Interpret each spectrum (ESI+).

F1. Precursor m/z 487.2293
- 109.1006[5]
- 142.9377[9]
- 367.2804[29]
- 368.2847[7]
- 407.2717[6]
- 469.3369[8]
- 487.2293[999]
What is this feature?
Precursor loses SO3 to 407.2717. Small ions: 109.1006 C8H13+. Eluted at 9.7 min.

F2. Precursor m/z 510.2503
- 126.0213[394] C2H8NO3S+
- 293.1517[30]
- 303.2076[53]
- 305.2237[32]
- 309.1807[36]
- 321.2198[496] C23H29O+
- 323.2349[91] C23H31O+
- 339.2302[999] C23H31O2+
- 349.2142[190] C24H29O2+
- 357.2402[219] C23H33O3+
- 367.2251[843] C24H31O3+
- 385.2356[761] C24H33O4+
- 403.2443[30]
- 412.2651[45]
What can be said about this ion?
[M+H]+ of C26H39NO7S; probably Taurodehydrocholic acid, CC(CCC(=O)NCCS(=O)(=O)O)C1CCC2C3C(=O)CC4CC(=O)CCC4(C)C3CC(=O)C12C or a near isomer. Class: Steroids and steroid derivatives. Eluted at 5.4 min.
Chance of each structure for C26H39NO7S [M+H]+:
- Taurodehydrocholic acid, CC(CCC(=O)NCCS(=O)(=O)O)C1CCC2C3C(=O)CC4CC(=O)CCC4(C)C3CC(=O)C12C 0.09
- CC(CCC(=O)NCCS(=O)(=O)O)C1CCC2C3CC(=O)C4CC(=O)CCC4(C)C3CC(=O)C12C (in silico) 0.03
- not listed 0.88

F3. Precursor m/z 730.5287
- 57.0339[35]
- 59.0466[99]
- 59.0495[531] C3H7O+
- 97.0641[139] C6H9O+
- 99.0797[49] C6H11O+
- 115.0748[999] C6H11O2+
- 117.0905[614] C6H13O2+
- 175.1324[114] C9H19O3+
- 233.1731[31]
- 417.2490[50]
Best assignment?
Ion C36H76NO13+, likely [M+NH4]+ of C36H72O13; structure open. Eluted at 9.2 min.
Chance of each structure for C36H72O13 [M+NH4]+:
- CC(O)COC(C)COC(C)COC(C)COC(C)COC(C)COC(C)COC(C)COC(C)COC(C)COC(C)COCC1CO1 (in silico) 0.11
- not listed 0.89

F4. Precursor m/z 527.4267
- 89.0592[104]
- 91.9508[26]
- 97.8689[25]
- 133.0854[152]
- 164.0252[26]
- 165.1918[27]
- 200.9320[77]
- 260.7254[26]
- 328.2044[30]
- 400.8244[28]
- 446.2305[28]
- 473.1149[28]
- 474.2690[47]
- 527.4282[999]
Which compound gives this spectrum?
Small ions: 133.0854 C6H13O3+, 89.0592 C4H9O2+. Eluted at 12.6 min.

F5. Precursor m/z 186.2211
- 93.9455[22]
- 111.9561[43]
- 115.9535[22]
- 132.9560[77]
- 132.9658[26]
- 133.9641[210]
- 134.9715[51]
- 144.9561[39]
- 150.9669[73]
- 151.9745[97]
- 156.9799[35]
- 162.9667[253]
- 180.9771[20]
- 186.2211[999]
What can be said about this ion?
Reads as inorganic or metal-containing ion. Eluted at 13.9 min.

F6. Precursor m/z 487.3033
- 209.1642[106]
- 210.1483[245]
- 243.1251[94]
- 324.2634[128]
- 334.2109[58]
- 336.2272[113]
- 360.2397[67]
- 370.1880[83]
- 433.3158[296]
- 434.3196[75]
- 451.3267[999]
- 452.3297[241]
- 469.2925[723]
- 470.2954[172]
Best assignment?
Precursor loses H2O to 469.2925, HCl to 451.3267. Eluted at 4.5 min.

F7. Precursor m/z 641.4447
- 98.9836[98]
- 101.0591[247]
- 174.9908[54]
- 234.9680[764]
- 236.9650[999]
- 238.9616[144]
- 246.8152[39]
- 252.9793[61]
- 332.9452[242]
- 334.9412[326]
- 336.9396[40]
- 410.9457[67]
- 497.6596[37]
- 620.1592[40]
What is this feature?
Tentative composition C32H65O12+. This ion alone may not settle the call. Some main peaks are unassigned, so the spectrum may be mixed. Eluted at 9.2 min.

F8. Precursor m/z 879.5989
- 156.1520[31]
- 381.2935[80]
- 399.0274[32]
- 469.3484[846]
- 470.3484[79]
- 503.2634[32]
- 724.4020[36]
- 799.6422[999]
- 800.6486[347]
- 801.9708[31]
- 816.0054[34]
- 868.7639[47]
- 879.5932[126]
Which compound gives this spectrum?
Tentative composition C44H88NaO15+. This ion alone may not settle the call. Some main peaks are unassigned, so the spectrum may be mixed. Eluted at 11.2 min.

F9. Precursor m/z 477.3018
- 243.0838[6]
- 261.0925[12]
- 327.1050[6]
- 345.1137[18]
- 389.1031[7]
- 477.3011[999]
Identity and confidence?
The ion is C22H46NaO9+. This ion alone may not settle the call. Eluted at 6.0 min.

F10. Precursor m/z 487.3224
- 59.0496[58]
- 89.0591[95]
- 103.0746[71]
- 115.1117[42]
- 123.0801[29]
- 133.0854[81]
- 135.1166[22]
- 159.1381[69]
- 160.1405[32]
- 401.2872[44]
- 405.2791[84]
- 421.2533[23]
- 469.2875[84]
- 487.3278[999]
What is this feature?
Small ions: 135.1166 C10H15+, 133.0854 C6H13O3+, 123.0801 C8H11O+, 115.1117 C7H15O+, 103.0746 C5H11O2+, 89.0591 C4H9O2+. Eluted at 7.4 min.

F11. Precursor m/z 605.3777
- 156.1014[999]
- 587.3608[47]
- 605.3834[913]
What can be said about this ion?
Small ions: 156.1014 C8H14NO2+. Tentative formulas, best first: C33H53N2O8+ 0.14. Eluted at 6.8 min.

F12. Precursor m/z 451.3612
- 73.0644[999] C4H9O+
- 95.0849[227] C7H11+
- 109.0644[142] C7H9O+
- 109.1004[215] C8H13+
- 119.0849[174] C9H11+
- 121.1001[150] C9H13+
- 208.1320[151]
- 210.1479[384]
- 337.2110[200]
- 354.2388[178]
- 369.2794[178]
- 371.2081[488]
- 433.2157[212]
- 433.2575[161]
What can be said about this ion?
The ion is C24H51O7+. A better scan would help confirm this. Eluted at 7.4 min.

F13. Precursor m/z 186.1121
- 83.0850[31]
- 89.0381[37] C7H5+
- 90.0459[50]
- 114.0459[42]
- 118.0408[31]
- 126.0908[839] C7H12NO+
- 138.0460[34]
- 142.0411[62]
- 150.0463[57]
- 156.0565[194]
- 166.0408[72]
- 168.1009[49] C9H14NO2+
- 170.0357[77]
- 186.1117[999] precursor
Annotation?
Tentative composition C9H16NO3+. Eluted at 3.8 min.

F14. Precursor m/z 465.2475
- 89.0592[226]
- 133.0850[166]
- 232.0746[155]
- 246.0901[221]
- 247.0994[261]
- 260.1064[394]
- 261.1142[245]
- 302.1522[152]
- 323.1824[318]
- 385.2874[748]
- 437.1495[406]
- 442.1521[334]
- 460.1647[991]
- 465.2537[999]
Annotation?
Small ions: 133.0850 C6H13O3+, 89.0592 C4H9O2+. Eluted at 9.6 min.

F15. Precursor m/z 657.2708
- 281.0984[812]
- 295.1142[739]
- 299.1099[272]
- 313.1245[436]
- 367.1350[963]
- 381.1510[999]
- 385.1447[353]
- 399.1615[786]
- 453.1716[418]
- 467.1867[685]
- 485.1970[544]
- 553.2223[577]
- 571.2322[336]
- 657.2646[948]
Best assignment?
Tentative formulas, best first: C29H46NaO15+ 0.39. Eluted at 8.1 min.

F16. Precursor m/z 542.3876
- 101.0592[999] C5H9O2+
- 165.1264[110] C11H17O+
- 172.9151[47]
- 249.1605[44]
- 270.1393[43]
- 328.0351[54]
- 397.1446[52]
- 524.3940[55]
What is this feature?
Ion C26H56NO10+, likely [M+NH4]+ of C26H52O10; structure open. A better scan would help confirm this. Eluted at 8.5 min.
Chance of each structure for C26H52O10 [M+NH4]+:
- CC(=O)OCC(C)OCC(C)OCC(C)OCC(C)OCC(C)OCC(C)OCC(C)OCC(C)O (in silico) 0.11
- CC(=O)OCCCOCCCOCCCOCCCOCCCOCCCOCCCOCCCO 0.06
- not listed 0.83

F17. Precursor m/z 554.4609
- 57.0707[43]
- 71.0859[175] C5H11+
- 85.1007[123] C6H13+
- 87.0435[56] C4H7O2+
- 89.0592[999]
- 90.0631[47]
- 107.0698[83] C4H11O3+
- 117.0911[49] C6H13O2+
- 133.0854[971]
- 134.0896[43]
- 177.1113[251]
- 239.1477[56] C10H23O6+
- 283.1758[52]
- 327.2003[129] C14H31O8+
Annotation?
[M+NH4]+ of C29H60O8; a weak lead is CCCCCCCCCCCCCCCOCCOCCOCCOCCOCCOCCOCCO or something close to it. Class: Organooxygen compounds. Eluted at 11.4 min.
Chance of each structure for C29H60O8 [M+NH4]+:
- CCCCCCCCCCCCCCCOCCOCCOCCOCCOCCOCCOCCO 0.63
- not listed 0.37

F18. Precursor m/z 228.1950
- 81.0694[191] C6H9+
- 83.0851[247] C6H11+
- 95.0851[598] C7H11+
- 97.1007[226] C7H13+
- 100.1116[329] C6H14N+
- 101.1149[343]
- 109.1007[522] C8H13+
- 133.1008[186] C10H13+
- 175.1477[956] C13H19+
- 193.1582[470] C13H21O+
- 210.1680[415]
- 210.1855[999]
- 211.1689[155]
- 228.1966[523] precursor
What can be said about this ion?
Ion C13H26NO2+, likely [M+H]+ of C13H25NO2; structure open. Class: Fatty Acyls. Eluted at 10.8 min.
Chance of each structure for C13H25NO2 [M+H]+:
- 13-aminotridec-8-enoic acid, NCCCCC=CCCCCCCC(=O)O 0.31
- not listed 0.69

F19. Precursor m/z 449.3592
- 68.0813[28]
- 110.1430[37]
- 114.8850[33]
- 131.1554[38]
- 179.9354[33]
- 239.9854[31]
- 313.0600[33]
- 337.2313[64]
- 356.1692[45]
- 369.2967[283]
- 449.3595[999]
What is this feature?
The ion is C26H50NaO4+. This ion alone may not settle the call. Eluted at 12.1 min.

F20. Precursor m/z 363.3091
- 57.0700[99] C4H9+
- 71.0850[191] C5H11+
- 73.0642[30]
- 85.1006[181] C6H13+
- 89.0591[999]
- 90.0624[62]
- 107.0696[129] C4H11O3+
- 130.0856[36]
- 133.0853[545]
- 134.0887[49]
- 151.0958[102] C6H15O4+
- 177.1114[74]
- 195.1219[190] C8H19O5+
What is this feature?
[M+H]+ of C20H42O5; a weak lead is 3,6,9,12-Tetraoxatetracosan-1-ol, CCCCCCCCCCCCOCCOCCOCCOCCO or something close to it. Class: Organooxygen compounds. Eluted at 9.6 min.
Chance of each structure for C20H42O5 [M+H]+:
- 3,6,9,12-Tetraoxatetracosan-1-ol, CCCCCCCCCCCCOCCOCCOCCOCCO 0.66
- not listed 0.34

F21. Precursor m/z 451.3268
- 98.0960[101] C6H12N+
- 208.1328[117] C12H18NO2+
- 209.1644[72] C12H21N2O+
- 210.1483[999] C12H20NO2+
- 211.1516[115]
- 227.1748[417] C12H23N2O2+
- 228.1586[171] C12H22NO3+
- 228.1780[49]
- 336.2272[157] C18H30N3O3+
- 337.2107[691] C18H29N2O4+
- 338.2144[134]
- 354.2376[674] C18H32N3O4+
- 355.2408[139]
- 451.3259[141] precursor
Identity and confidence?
Ion C24H43N4O4+, likely [M+H]+ of C24H42N4O4; structure open. Class: Lactams. Eluted at 3.7 min.
Chance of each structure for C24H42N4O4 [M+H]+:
- O=C1CCCCC(=O)NCCCCCCNC(=O)CCCCC(=O)NCCCCC=CN1 (in silico) 0.15
- not listed 0.85

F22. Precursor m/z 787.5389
- 59.0467[82]
- 59.0497[259] C3H7O+
- 103.0747[130] C5H11O2+
- 115.0751[41] C6H11O2+
- 117.0903[118] C6H13O2+
- 131.0697[999] C6H11O3+
- 371.1624[58]
What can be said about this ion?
Tentative composition C39H79O15+. This ion alone may not settle the call. Eluted at 9.3 min.

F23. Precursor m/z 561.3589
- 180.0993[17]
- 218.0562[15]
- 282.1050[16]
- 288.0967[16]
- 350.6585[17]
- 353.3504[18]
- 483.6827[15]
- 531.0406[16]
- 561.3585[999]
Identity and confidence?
The ion is C27H54NaO10+. This ion alone may not settle the call. Eluted at 8.0 min.

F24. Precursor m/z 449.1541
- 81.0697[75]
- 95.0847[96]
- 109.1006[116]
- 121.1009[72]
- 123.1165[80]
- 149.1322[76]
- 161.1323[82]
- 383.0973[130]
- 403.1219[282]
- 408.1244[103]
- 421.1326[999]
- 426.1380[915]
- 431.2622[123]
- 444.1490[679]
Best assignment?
Small ions: 161.1323 C12H17+, 149.1322 C11H17+, 123.1165 C9H15+, 121.1009 C9H13+, 109.1006 C8H13+, 95.0847 C7H11+, 81.0697 C6H9+. Eluted at 8.8 min.

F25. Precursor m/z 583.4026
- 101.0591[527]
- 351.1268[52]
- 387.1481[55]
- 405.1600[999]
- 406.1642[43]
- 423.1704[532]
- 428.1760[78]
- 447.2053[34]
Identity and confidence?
Tentative composition C29H59O11+. This ion alone may not settle the call. Some main peaks are unassigned, so the spectrum may be mixed. Eluted at 8.9 min.

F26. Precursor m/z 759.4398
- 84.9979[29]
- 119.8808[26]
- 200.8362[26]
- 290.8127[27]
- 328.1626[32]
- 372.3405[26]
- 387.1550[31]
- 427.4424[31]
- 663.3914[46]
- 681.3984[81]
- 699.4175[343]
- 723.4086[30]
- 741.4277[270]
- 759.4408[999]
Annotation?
Precursor loses H2O to 741.4277, C2H4O2 to 699.4175. Eluted at 7.5 min.

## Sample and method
Source given for the study: environmental samples
Mass spectrometer: LTQ Orbitrap Elite
Study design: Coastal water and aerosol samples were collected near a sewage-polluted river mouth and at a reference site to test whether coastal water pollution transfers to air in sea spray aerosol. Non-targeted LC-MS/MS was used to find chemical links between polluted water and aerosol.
Material: sea spray aerosol on filter
Study: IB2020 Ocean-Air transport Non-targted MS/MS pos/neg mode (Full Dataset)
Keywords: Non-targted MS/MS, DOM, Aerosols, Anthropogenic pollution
